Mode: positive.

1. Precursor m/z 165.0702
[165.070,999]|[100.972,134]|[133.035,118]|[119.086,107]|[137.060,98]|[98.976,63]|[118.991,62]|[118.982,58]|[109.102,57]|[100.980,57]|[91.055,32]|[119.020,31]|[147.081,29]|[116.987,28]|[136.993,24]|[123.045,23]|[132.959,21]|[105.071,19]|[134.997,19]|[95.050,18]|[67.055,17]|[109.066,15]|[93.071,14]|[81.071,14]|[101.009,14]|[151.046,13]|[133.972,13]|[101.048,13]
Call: Tentative composition C13H9+. Possibly formed in the source. Elutes at 13.4 min.

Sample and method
Organism or sample type: Bacillus amyloliquefaciens
Acquired on: Q Exactive
Preparation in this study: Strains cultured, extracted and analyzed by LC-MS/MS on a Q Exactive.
Sample: strain: GZYCT-4
Title: Tiny Earth JGI strains Batch 1
